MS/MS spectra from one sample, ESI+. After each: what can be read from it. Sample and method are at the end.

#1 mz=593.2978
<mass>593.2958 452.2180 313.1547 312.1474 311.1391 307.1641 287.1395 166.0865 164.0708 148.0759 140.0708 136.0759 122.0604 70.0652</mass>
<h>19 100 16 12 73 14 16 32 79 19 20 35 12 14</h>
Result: Ion C32H41N4O7+, likely [M+H]+ of C32H40N4O7; structure open. Likely class: Tetrapyrroles and derivatives. Confidence 0.84. Eluted at 4.3 min.
Peaks:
- 593.2958 C32H41N4O7+ precursor
- 452.2180 C25H30N3O5+
- 313.1547 C18H21N2O3+
- 312.1474 C18H20N2O3+•
- 311.1391 C18H19N2O3+
- 307.1641 C16H23N2O4+
- 287.1395 C16H19N2O3+
- 166.0865 C9H12NO2+
- 164.0708 C9H10NO2+
- 148.0759 C9H10NO+
- 140.0708 C7H10NO2+
- 136.0759 C8H10NO+
- 122.0604 C7H8NO+
- 70.0652 C4H8N+

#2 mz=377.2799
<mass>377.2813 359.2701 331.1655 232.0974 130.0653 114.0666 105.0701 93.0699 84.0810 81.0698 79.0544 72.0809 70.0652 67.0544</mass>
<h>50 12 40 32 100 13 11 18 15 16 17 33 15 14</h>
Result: Best ion formula, uncertain: C22H37N2O3+. This scan alone may not settle the call. Confidence 0.69. Eluted at 4.5 min.
Peaks:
- 377.2813 C22H37N2O3+ precursor
- 359.2701 C22H35N2O2+
- 130.0653 C9H8N+
- 105.0701 C8H9+
- 93.0699 C7H9+
- 84.0810 C5H10N+
- 81.0698 C6H9+
- 79.0544 C6H7+
- 72.0809 C4H10N+
- 70.0652 C4H8N+
- 67.0544 C5H7+

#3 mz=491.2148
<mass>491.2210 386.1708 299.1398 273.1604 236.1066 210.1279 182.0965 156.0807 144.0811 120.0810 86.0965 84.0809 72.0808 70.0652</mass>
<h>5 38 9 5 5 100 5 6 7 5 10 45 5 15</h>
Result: Best ion formula, uncertain: C23H31N4O8+. This ion alone may not settle the call. Confidence 0.63. Eluted at 4.0 min.
Peaks:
- 386.1708 C20H24N3O5+
- 299.1398 C17H19N2O3+
- 273.1604 C16H21N2O2+
- 236.1066 C16H14NO+
- 210.1279 C15H16N+
- 182.0965 C13H12N+
- 156.0807 C11H10N+
- 144.0811 C10H10N+
- 120.0810 C8H10N+
- 86.0965 C5H12N+
- 84.0809 C5H10N+
- 72.0808 C4H10N+
- 70.0652 C4H8N+

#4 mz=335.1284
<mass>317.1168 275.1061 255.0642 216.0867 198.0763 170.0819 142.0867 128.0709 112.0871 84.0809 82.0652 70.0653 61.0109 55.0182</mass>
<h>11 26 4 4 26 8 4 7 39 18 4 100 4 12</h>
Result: Best ion formula, uncertain: C13H23N2O6S+. Confidence 0.53. Eluted at 3.8 min.
Peaks:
- 317.1168 C13H21N2O5S+
- 275.1061 C11H19N2O4S+
- 255.0642 C7H15N2O6S+
- 216.0867 C9H14NO5+
- 198.0763 C9H12NO4+
- 170.0819 C8H12NO3+
- 142.0867 C7H12NO2+
- 128.0709 C6H10NO2+
- 84.0809 C5H10N+
- 82.0652 C5H8N+
- 70.0653 C4H8N+
- 61.0109 C2H5S+
- 55.0182 C3H3O+
Chance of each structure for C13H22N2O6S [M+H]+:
- CC(=O)SCCNC(=O)CCNC(=O)C(O)C(C)(C)C(=O)O (in silico) 7%
- CC(=O)NCCSC(=O)CCNC(=O)C(O)C(C)(C)C(=O)O (in silico) 5%
- not listed 88%

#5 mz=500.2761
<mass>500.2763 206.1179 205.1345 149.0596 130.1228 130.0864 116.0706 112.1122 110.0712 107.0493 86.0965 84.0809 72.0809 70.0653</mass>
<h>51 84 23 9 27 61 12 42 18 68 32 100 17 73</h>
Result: Ion C27H38N3O6+, likely [M+H]+ of C27H37N3O6; structure open. Confidence 0.76. Eluted at 3.9 min.
Peaks:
- 500.2763 C27H38N3O6+ precursor
- 206.1179 C12H16NO2+
- 205.1345 C12H17N2O+
- 149.0596 C9H9O2+
- 130.1228 C7H16NO+
- 130.0864 C6H12NO2+
- 116.0706 C5H10NO2+
- 112.1122 C7H14N+
- 110.0712 C5H8N3+
- 107.0493 C7H7O+
- 86.0965 C5H12N+
- 84.0809 C5H10N+
- 72.0809 C4H10N+
- 70.0653 C4H8N+
Chance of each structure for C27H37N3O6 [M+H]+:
- O=C(CO)NCCCCN(CCCNC(=O)CCc1ccc(O)cc1)C(=O)CCc1ccc(O)cc1 (in silico) 15%
- not listed 85%

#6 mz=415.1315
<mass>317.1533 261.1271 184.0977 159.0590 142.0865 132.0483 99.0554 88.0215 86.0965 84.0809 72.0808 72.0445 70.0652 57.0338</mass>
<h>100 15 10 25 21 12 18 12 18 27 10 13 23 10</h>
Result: Likely CCC(=O)SCCNC(=O)CCNC(=O)C(O)C(C)(C)COP(=O)(O)O (C14H27N2O8PS, [M+H]+). Likely class: Carboxylic acids and derivatives. Confidence 0.77. Eluted at 3.8 min.
Peaks:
- 317.1533 C14H25N2O4S+ (piece *CC(C)(C)C(O)C(=O)NCCC(=O)NCCSC(=O)CC)
- 261.1271 C11H21N2O3S+
- 184.0977 C9H14NO3+
- 159.0590 C6H11N2OS+
- 142.0865 C7H12NO2+
- 132.0483 C5H10NOS+ (piece *NCCSC(=O)CC)
- 99.0554 C4H7N2O+
- 88.0215 C3H6NS+
- 86.0965 C5H12N+
- 84.0809 C5H10N+
- 72.0808 C4H10N+
- 72.0445 C3H6NO+
- 70.0652 C4H8N+
- 57.0338 C3H5O+
Chance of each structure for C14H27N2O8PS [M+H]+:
- CCC(=O)SCCNC(=O)CCNC(=O)C(O)C(C)(C)COP(=O)(O)O 77%
- not listed 23%

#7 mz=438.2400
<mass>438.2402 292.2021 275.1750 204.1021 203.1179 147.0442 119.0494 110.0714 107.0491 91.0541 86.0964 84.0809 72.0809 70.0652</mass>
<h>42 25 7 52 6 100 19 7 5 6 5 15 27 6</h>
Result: Tentatively Dicoumaroyl Spermidine, O=C(C=Cc1ccc(O)cc1)NCCCCNCCCNC(=O)C=Cc1ccc(O)cc1 (C25H31N3O4, [M+H]+). Confidence 0.52. Eluted at 3.9 min.
Peaks:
- 438.2402 C25H32N3O4+ precursor
- 292.2021 C16H26N3O2+
- 275.1750 C16H23N2O2+
- 204.1021 C12H14NO2+
- 203.1179 C12H15N2O+
- 147.0442 C9H7O2+
- 119.0494 C8H7O+
- 110.0714 C5H8N3+
- 107.0491 C7H7O+
- 91.0541 C7H7+
- 86.0964 C5H12N+
- 84.0809 C5H10N+
- 72.0809 C4H10N+
- 70.0652 C4H8N+
Chance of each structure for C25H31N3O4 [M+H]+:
- Dicoumaroyl Spermidine, O=C(C=Cc1ccc(O)cc1)NCCCCNCCCNC(=O)C=Cc1ccc(O)cc1 52%
- O=C1CC(c2ccc(O)cc2)NCCCN(C(=O)C=Cc2ccc(O)cc2)CCCCN1 9%
- O=C1CC(c2ccc(O)cc2)NCCCCN(C(=O)C=Cc2ccc(O)cc2)CCCN1 (in silico) 3%
- not listed 36%

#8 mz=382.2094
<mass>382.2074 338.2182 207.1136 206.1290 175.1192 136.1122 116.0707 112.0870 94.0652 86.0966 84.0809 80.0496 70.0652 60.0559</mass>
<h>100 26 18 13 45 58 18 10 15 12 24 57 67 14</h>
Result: Losses from the precursor: CO2 to 338.2182. By mass alone: 136.1122 C9H14N+, 116.0707 C5H10NO2+, 112.0870 C5H10N3+, 94.0652 C6H8N+, 86.0966 C5H12N+, 84.0809 C5H10N+, 80.0496 C5H6N+, 70.0652 C4H8N+. Commonly read as 86.0966 (leucine or isoleucine immonium), 84.0809 (lysine or pipecolate immonium), 70.0652 (proline immonium), though other structures fit. Candidate ion formulas, none certain: C17H28N5O5+ (100% of fragment height). Eluted at 4.3 min.

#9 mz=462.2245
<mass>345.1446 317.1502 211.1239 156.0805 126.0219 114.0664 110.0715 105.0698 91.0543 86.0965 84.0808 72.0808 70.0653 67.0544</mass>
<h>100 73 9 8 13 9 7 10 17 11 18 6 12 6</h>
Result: Best ion formula, uncertain: C21H33N3NaO7+. This ion alone may not settle the call. Confidence 0.62. Eluted at 4.3 min.
Peaks:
- 345.1446 C18H21N2O5+
- 211.1239 C14H15N2+
- 156.0805 C11H10N+
- 114.0664 C4H8N3O+
- 110.0715 C5H8N3+
- 105.0698 C8H9+
- 91.0543 C7H7+
- 86.0965 C5H12N+
- 84.0808 C5H10N+
- 72.0808 C4H10N+
- 70.0653 C4H8N+
- 67.0544 C5H7+

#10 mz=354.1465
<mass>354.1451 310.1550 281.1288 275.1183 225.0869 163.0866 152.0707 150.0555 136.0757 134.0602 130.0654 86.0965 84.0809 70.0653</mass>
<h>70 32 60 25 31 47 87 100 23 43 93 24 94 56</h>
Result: Ion C19H20N3O4+, likely [M+H]+ of C19H19N3O4; structure open. Confidence 0.86. Eluted at 3.8 min.
Peaks:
- 354.1451 C19H20N3O4+ precursor
- 310.1550 C18H20N3O2+
- 281.1288 C17H17N2O2+
- 275.1183 C18H15N2O+
- 225.0869 C10H13N2O4+
- 163.0866 C9H11N2O+
- 152.0707 C8H10NO2+
- 150.0555 C8H8NO2+
- 136.0757 C8H10NO+
- 134.0602 C8H8NO+
- 130.0654 C9H8N+
- 86.0965 C5H12N+
- 84.0809 C5H10N+
- 70.0653 C4H8N+
Chance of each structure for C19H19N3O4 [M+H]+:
- Cc1ncc(CO)c(C2NC(C(=O)O)Cc3c2[nH]c2ccccc32)c1O 46%
- Cc1ncc(CO)c(C=NC(Cc2c[nH]c3ccccc23)C(=O)O)c1O 9%
- O=C(O)C1=CC(=CC=NC(Cc2c[nH]c3ccccc23)C(=O)O)CCN1 3%
- not listed 42%

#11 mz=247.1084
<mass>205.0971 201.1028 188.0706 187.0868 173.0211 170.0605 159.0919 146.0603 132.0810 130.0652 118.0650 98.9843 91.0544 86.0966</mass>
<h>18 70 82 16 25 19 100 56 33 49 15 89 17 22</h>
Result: Likely N-Acetyltryptophan, CC(=O)NC(Cc1c[nH]c2ccccc12)C(=O)O (C13H14N2O3, [M+H]+). Likely class: Carboxylic acids and derivatives. Confidence 0.84. Eluted at 4.2 min.
Peaks:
- 205.0971 C11H13N2O2+
- 201.1028 C12H13N2O+
- 188.0706 C11H10NO2+ (piece *C(Cc1c[nH]c2ccccc12)C(=O)O)
- 187.0868 C11H11N2O+
- 170.0605 C11H8NO+
- 159.0919 C10H11N2+ tryptophan immonium
- 146.0603 C9H8NO+
- 132.0810 C9H10N+ (piece *Cc1c[nH]c2ccccc12)
- 130.0652 C9H8N+ indolylmethyl (quinolinium)
- 118.0650 C8H8N+ (piece *c1c[nH]c2ccccc12)
- 91.0544 C7H7+
Chance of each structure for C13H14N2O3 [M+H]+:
- N-Acetyltryptophan, CC(=O)NC(Cc1c[nH]c2ccccc12)C(=O)O 84%
- not listed 16%

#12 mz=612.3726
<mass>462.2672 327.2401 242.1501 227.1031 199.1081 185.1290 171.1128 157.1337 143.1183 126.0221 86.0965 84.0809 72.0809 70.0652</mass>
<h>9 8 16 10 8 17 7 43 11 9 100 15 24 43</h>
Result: By mass alone: 157.1337 C8H17N2O+, 143.1183 C7H15N2O+, 86.0965 C5H12N+, 84.0809 C5H10N+, 72.0809 C4H10N+, 70.0652 C4H8N+. Commonly read as 86.0965 (leucine or isoleucine immonium), 84.0809 (lysine or pipecolate immonium), 70.0652 (proline immonium), though other structures fit. Eluted at 4.5 min.

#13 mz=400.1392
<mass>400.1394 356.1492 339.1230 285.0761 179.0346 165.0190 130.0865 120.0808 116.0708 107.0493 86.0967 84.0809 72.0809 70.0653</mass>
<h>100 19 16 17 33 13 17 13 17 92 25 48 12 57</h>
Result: Best ion formula, uncertain: C21H22NO7+. Confidence 0.78. Eluted at 4.2 min.
Peaks:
- 400.1394 C21H22NO7+ precursor
- 356.1492 C20H22NO5+
- 339.1230 C20H19O5+
- 285.0761 C16H13O5+
- 179.0346 C9H7O4+
- 165.0190 C8H5O4+
- 130.0865 C6H12NO2+
- 120.0808 C8H10N+
- 116.0708 C5H10NO2+
- 107.0493 C7H7O+
- 86.0967 C5H12N+
- 84.0809 C5H10N+
- 72.0809 C4H10N+
- 70.0653 C4H8N+

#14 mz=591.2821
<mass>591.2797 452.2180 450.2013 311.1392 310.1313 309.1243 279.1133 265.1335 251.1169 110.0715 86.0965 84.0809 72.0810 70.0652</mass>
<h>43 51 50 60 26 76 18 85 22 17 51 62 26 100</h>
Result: By mass alone: 86.0965 C5H12N+, 84.0809 C5H10N+, 72.0810 C4H10N+, 70.0652 C4H8N+. Commonly read as 86.0965 (leucine or isoleucine immonium), 84.0809 (lysine or pipecolate immonium), 70.0652 (proline immonium), though other structures fit. Eluted at 3.9 min.

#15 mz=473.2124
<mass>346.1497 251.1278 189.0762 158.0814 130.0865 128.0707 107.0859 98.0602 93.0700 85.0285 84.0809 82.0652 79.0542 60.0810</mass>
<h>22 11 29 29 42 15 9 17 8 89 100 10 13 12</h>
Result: By mass alone: 158.0814 C7H12NO3+, 130.0865 C6H12NO2+, 128.0707 C6H10NO2+, 107.0859 C8H11+, 98.0602 C5H8NO+, 93.0700 C7H9+, 85.0285 C4H5O2+, 84.0809 C5H10N+, 82.0652 C5H8N+, 79.0542 C6H7+, 60.0810 C3H10N+. Commonly read as 85.0285 (the acylcarnitine marker), 84.0809 (lysine or pipecolate immonium), though other structures fit. Candidate ion formulas, none certain: C21H33N2O10+ (100% of fragment height). Eluted at 4.5 min.

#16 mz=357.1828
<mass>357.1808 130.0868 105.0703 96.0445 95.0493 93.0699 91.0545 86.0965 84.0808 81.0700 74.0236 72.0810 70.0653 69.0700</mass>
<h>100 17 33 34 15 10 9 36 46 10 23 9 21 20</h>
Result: By mass alone: 130.0868 C6H12NO2+, 105.0703 C8H9+, 96.0445 C5H6NO+, 95.0493 C6H7O+, 93.0699 C7H9+, 91.0545 C7H7+, 86.0965 C5H12N+, 84.0808 C5H10N+, 81.0700 C6H9+, 74.0236 C2H4NO2+, 72.0810 C4H10N+, 70.0653 C4H8N+, 69.0700 C5H9+. Commonly read as 91.0545 (benzyl or tropylium), 86.0965 (leucine or isoleucine immonium), 84.0808 (lysine or pipecolate immonium), though other structures fit. Candidate ion formulas, none certain: C20H25N2O4+ (96% of fragment height). Eluted at 4.2 min.

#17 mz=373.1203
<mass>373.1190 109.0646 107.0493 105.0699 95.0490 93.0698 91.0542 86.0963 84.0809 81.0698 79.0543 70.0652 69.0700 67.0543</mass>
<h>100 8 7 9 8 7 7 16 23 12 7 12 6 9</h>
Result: By mass alone: 107.0493 C7H7O+, 105.0699 C8H9+, 93.0698 C7H9+, 91.0542 C7H7+, 86.0963 C5H12N+, 84.0809 C5H10N+, 81.0698 C6H9+, 79.0543 C6H7+, 70.0652 C4H8N+, 69.0700 C5H9+, 67.0543 C5H7+. Commonly read as 91.0542 (benzyl or tropylium), 86.0963 (leucine or isoleucine immonium), 84.0809 (lysine or pipecolate immonium), though other structures fit. Eluted at 4.3 min.

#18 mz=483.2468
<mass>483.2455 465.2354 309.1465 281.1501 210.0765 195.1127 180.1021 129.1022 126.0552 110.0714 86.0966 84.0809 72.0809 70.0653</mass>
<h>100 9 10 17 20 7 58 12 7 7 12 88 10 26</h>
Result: Losses from the precursor: H2O to 465.2354. By mass alone: 126.0552 C6H8NO2+, 110.0714 C5H8N3+, 86.0966 C5H12N+, 84.0809 C5H10N+, 72.0809 C4H10N+, 70.0653 C4H8N+. Commonly read as 84.0809 (lysine or pipecolate immonium), 70.0653 (proline immonium), though other structures fit. Candidate ion formulas, none certain: C22H35N4O8+ (96% of fragment height); C25H36N2NaO6+ (93% of fragment height); C23H31N8O4+ (97% of fragment height). Eluted at 3.7 min.

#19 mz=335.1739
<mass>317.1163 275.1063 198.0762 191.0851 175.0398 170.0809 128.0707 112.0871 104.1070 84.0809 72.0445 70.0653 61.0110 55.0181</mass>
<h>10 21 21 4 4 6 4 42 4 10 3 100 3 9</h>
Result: Best ion formula, uncertain: C16H23N4O4+. Confidence 0.63. Eluted at 3.8 min.
Peaks:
- 198.0762 C9H12NO4+
- 175.0398 C10H7O3+
- 170.0809 C8H12NO3+
- 128.0707 C6H10NO2+
- 112.0871 C5H10N3+
- 104.1070 C5H14NO+
- 84.0809 C5H10N+
- 70.0653 C4H8N+
- 55.0181 C3H3O+

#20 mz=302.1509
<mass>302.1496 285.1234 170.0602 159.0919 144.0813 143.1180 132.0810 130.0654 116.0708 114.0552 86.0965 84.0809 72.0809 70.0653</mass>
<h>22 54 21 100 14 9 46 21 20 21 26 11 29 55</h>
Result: [M+H]+ of C16H19N3O3; probably trp-pro, NC(Cc1c[nH]c2ccccc12)C(=O)N1CCCC1C(=O)O or a near isomer. Likely class: Carboxylic acids and derivatives. Confidence 0.79. Eluted at 3.7 min.
Peaks:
- 302.1496 C16H20N3O3+ precursor
- 285.1234 C16H17N2O3+
- 170.0602 C11H8NO+
- 159.0919 C10H11N2+
- 144.0813 C10H10N+
- 143.1180 C7H15N2O+
- 132.0810 C9H10N+
- 130.0654 C9H8N+
- 116.0708 C5H10NO2+
- 114.0552 C5H8NO2+
- 86.0965 C5H12N+
- 84.0809 C5H10N+
- 72.0809 C4H10N+
- 70.0653 C4H8N+
Chance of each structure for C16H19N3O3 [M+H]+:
- trp-pro, NC(Cc1c[nH]c2ccccc12)C(=O)N1CCCC1C(=O)O 79%
- not listed 21%

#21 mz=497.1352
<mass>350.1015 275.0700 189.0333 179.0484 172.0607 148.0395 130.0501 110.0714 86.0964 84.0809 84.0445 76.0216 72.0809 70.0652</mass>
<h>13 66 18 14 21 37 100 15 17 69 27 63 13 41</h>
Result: Ion C20H25N4O9S+, likely [M+H]+ of C20H24N4O9S; structure open. Confidence 0.81. Eluted at 3.7 min.
Peaks:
- 350.1015 C12H20N3O7S+
- 172.0607 C7H10NO4+
- 148.0395 C8H6NO2+
- 130.0501 C5H8NO3+
- 110.0714 C5H8N3+
- 86.0964 C5H12N+
- 84.0809 C5H10N+
- 84.0445 C4H6NO+
- 76.0216 C2H6NS+
- 72.0809 C4H10N+
- 70.0652 C4H8N+
Chance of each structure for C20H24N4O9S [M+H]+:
- CC(=O)NC(CCC(=O)NC(CSC(=O)c1ccccc1NC=O)C(=O)NCC(=O)O)C(=O)O (in silico) 17%
- not listed 83%

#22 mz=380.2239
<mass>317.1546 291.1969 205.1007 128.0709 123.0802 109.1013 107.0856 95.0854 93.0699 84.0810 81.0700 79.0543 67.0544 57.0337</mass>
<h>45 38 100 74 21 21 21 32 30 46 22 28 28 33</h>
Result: Candidate ion formulas, none certain: C24H30NO3+ (96% of fragment height). If C24H30NO3+: main product ions: 317.1546 C22H21O2+, 291.1969 C18H27O3+, 205.1007 C16H13+, 128.0709 C6H10NO2+, 123.0802 C8H11O+, 109.1013 C8H13+, 107.0856 C8H11+, 95.0854 C7H11+, 93.0699 C7H9+, 84.0810 C5H10N+, 81.0700 C6H9+, 79.0543 C6H7+, 67.0544 C5H7+, 57.0337 C3H5O+. Eluted at 4.3 min.

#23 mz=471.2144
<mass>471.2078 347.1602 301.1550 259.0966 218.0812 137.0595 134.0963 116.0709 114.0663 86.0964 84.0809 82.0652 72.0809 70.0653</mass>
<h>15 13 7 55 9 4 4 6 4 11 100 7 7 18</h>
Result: By mass alone: 116.0709 C5H10NO2+, 86.0964 C5H12N+, 84.0809 C5H10N+, 82.0652 C5H8N+, 72.0809 C4H10N+, 70.0653 C4H8N+. Commonly read as 84.0809 (lysine or pipecolate immonium), 70.0653 (proline immonium), though other structures fit. Candidate ion formulas, none certain: C25H31N2O7+ (91% of fragment height). Eluted at 3.9 min.

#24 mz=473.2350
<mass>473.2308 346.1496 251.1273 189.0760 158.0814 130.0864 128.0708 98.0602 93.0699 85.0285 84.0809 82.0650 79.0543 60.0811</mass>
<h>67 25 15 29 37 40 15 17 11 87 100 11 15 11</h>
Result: Best ion formula, uncertain: C22H37N2O7S+. This scan alone may not settle the call. Confidence 0.63. Eluted at 4.5 min.
Peaks:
- 473.2308 C22H37N2O7S+ precursor
- 251.1273 C14H19O4+
- 189.0760 C8H13O5+
- 158.0814 C7H12NO3+
- 130.0864 C6H12NO2+
- 128.0708 C6H10NO2+
- 98.0602 C5H8NO+
- 93.0699 C7H9+
- 85.0285 C4H5O2+
- 84.0809 C5H10N+
- 82.0650 C5H8N+
- 79.0543 C6H7+
- 60.0811 C3H10N+

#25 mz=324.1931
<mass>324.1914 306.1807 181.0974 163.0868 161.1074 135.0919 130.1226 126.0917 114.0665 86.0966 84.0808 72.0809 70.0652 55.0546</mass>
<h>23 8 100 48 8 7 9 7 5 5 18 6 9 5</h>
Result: Best ion formula, uncertain: C16H26N3O4+. Confidence 0.55. Eluted at 3.7 min.
Peaks:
- 324.1914 C16H26N3O4+ precursor
- 306.1807 C16H24N3O3+
- 181.0974 C9H13N2O2+
- 163.0868 C9H11N2O+
- 161.1074 C10H13N2+
- 135.0919 C8H11N2+
- 130.1226 C7H16NO+
- 126.0917 C7H12NO+
- 114.0665 C4H8N3O+
- 86.0966 C5H12N+
- 84.0808 C5H10N+
- 72.0809 C4H10N+
- 70.0652 C4H8N+
- 55.0546 C4H7+

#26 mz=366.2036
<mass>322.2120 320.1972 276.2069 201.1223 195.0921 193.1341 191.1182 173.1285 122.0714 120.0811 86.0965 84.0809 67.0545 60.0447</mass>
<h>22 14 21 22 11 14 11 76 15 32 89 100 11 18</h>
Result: Ion C18H28N3O5+, likely [M+H]+ of C18H27N3O5; structure open. Confidence 0.82. Eluted at 4.1 min.
Peaks:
- 322.2120 C17H28N3O3+
- 320.1972 C17H26N3O3+
- 276.2069 C16H26N3O+
- 195.0921 C13H11N2+
- 193.1341 C11H17N2O+
- 191.1182 C11H15N2O+
- 173.1285 C8H17N2O2+
- 122.0714 C6H8N3+
- 120.0811 C8H10N+
- 86.0965 C5H12N+
- 84.0809 C5H10N+
- 67.0545 C5H7+
- 60.0447 C2H6NO+
Chance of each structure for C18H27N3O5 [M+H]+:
- Ser-Leu-Phe, CC(C)CC(NC(=O)C(N)CO)C(=O)NC(Cc1ccccc1)C(=O)O 22%
- Leu-Ser-Phe, CC(C)CC(N)C(=O)NC(CO)C(=O)NC(Cc1ccccc1)C(=O)O 21%
- Ser-Ile-Phe, CCC(C)C(NC(=O)C(N)CO)C(=O)NC(Cc1ccccc1)C(=O)O 7%
- Ile-Ser-Phe, CCC(C)C(N)C(=O)NC(CO)C(=O)NC(Cc1ccccc1)C(=O)O 4%
- not listed 46%

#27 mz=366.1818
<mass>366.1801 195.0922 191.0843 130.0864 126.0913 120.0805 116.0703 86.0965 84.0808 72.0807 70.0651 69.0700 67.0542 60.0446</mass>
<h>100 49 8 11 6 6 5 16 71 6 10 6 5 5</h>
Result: Ion C21H24N3O3+, likely [M+H]+ of C21H23N3O3; structure open. Confidence 0.83. Eluted at 3.9 min.
Peaks:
- 366.1801 C21H24N3O3+ precursor
- 195.0922 C13H11N2+
- 130.0864 C6H12NO2+
- 126.0913 C7H12NO+
- 120.0805 C8H10N+
- 116.0703 C5H10NO2+
- 86.0965 C5H12N+
- 84.0808 C5H10N+
- 72.0807 C4H10N+
- 70.0651 C4H8N+
- 69.0700 C5H9+
- 67.0542 C5H7+
- 60.0446 C2H6NO+
Chance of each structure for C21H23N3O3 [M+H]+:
- CC(=O)NC(CCCCNc1c2ccccc2nc2ccccc12)C(=O)O (in silico) 20%
- not listed 80%

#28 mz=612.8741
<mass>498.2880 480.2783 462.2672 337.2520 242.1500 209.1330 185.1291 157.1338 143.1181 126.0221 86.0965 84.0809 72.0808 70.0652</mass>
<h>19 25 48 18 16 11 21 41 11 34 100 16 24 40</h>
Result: By mass alone: 157.1338 C8H17N2O+, 143.1181 C7H15N2O+, 86.0965 C5H12N+, 84.0809 C5H10N+, 72.0808 C4H10N+, 70.0652 C4H8N+. Commonly read as 86.0965 (leucine or isoleucine immonium), 84.0809 (lysine or pipecolate immonium), 70.0652 (proline immonium), though other structures fit. Eluted at 4.5 min.

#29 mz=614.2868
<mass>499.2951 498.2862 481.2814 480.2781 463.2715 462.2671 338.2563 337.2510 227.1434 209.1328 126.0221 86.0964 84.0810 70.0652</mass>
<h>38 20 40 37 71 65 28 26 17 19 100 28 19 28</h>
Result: Tentatively 3-Sulfocholyltaurine, CC(CCC(=O)NCCS(=O)(=O)O)C1CCC2C3C(O)CC4CC(OS(=O)(=O)O)CCC4(C)C3CC(O)C12C or a related isomer (C26H45NO10S2, [M+NH4]+). Likely class: Steroids and steroid derivatives. The selected precursor is its M+1 isotope peak. Confidence 0.52. Eluted at 4.5 min.

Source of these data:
Organism: Mus musculus
MS platform: Q Exactive
Method: Q Exactive
Material: feces
Strain: C57BL/6J
Study: Hyperglycemic Gut Antibiotic Resilience
Accession: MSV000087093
